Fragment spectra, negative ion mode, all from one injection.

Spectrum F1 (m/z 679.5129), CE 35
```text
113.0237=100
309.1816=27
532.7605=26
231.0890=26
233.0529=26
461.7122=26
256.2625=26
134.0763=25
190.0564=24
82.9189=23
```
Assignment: Ion formula C40H71O8-; adduct and structure open. A better scan would help confirm this. Some main peaks are unassigned, so the spectrum may be mixed. Eluted at 385 s.

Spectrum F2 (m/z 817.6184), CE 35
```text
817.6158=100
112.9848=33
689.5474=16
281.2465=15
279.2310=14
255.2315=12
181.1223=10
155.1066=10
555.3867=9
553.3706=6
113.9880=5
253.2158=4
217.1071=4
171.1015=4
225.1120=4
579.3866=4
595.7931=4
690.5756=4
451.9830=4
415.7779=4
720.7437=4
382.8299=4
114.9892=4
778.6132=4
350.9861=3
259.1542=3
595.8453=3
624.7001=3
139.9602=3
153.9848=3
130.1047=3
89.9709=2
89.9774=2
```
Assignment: Ion formula probably C49H85O9-. A better scan would help confirm this. Eluted at 385 s.
Fragment ions: m/z 817.6158 C49H85O9- precursor; m/z 689.5474 C46H73O4-; m/z 579.3866 C33H55O8-; m/z 555.3867 C31H55O8-; m/z 553.3706 C31H53O8-; m/z 281.2465 C18H33O2-; m/z 279.2310 C18H31O2-; m/z 259.1542 C13H23O5-; m/z 255.2315 C16H31O2-; m/z 253.2158 C16H29O2-; m/z 225.1120 C12H17O4-; m/z 217.1071 C10H17O5-; m/z 181.1223 C11H17O2-; m/z 171.1015 C9H15O3-; m/z 155.1066 C9H15O2-

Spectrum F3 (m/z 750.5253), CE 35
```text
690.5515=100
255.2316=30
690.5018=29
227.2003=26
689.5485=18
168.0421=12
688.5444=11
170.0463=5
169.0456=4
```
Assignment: Ion formula C39H77NO10P-; adduct and structure open. A better scan would help confirm this. The spectrum may be mixed. Eluted at 384 s.

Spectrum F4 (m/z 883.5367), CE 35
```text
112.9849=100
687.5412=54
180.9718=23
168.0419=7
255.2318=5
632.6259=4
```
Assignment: Ion formula probably C47H80O13P-. A better scan would help confirm this. Some main peaks are unassigned, so the spectrum may be mixed. Eluted at 386 s.

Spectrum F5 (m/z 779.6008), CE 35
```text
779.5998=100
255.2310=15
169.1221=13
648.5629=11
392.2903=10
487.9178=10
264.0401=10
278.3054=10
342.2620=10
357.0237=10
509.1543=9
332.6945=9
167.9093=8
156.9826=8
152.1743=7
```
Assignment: Ion formula probably C46H83O9-. A better scan would help confirm this. Eluted at 386 s.

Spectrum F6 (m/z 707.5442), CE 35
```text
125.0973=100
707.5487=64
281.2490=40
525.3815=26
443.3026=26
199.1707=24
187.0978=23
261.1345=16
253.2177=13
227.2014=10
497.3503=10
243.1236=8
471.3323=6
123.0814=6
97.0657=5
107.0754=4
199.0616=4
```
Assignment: Ion formula probably C42H75O8-. Eluted at 385 s.
Fragment ions: m/z 707.5487 C42H75O8- precursor; m/z 525.3815 C30H53O7-; m/z 497.3503 C28H49O7-; m/z 471.3323 C26H47O7-; m/z 443.3026 C24H43O7-; m/z 281.2490 C18H33O2-; m/z 261.1345 C12H21O6-; m/z 253.2177 C16H29O2-; m/z 243.1236 C12H19O5-; m/z 227.2014 C14H27O2-; m/z 199.1707 C12H23O2-; m/z 199.0616 C9H11O5-; m/z 187.0978 C9H15O4-; m/z 125.0973 C8H13O-; m/z 123.0814 C8H11O-; m/z 97.0657 C6H9O-

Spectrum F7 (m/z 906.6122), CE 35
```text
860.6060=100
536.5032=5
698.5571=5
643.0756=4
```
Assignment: Ion formula probably C47H88NO15-. A better scan would help confirm this. Eluted at 386 s.
Fragment ions: m/z 860.6060 C46H86NO13-; m/z 698.5571 C40H76NO8-; m/z 536.5032 C34H66NO3-

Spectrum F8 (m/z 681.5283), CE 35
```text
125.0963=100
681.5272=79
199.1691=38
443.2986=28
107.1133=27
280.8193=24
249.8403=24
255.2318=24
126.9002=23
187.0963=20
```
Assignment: Ion formula probably C40H73O8-. Eluted at 385 s.
Fragment ions: m/z 681.5272 C40H73O8- precursor; m/z 443.2986 C24H43O7-; m/z 255.2318 C16H31O2-; m/z 199.1691 C12H23O2-; m/z 187.0963 C9H15O4-; m/z 125.0963 C8H13O-

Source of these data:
Organism: Homo sapiens
Acquired on: Obitrap ID-X Tribrid
Sample metadata: method: HILIC, negative ESI, metabolomics; clinical group: deceased body donor; material: tibial bone; time: 2-10 days (fresh, pre-placement); decomposition stage: Fresh
Project: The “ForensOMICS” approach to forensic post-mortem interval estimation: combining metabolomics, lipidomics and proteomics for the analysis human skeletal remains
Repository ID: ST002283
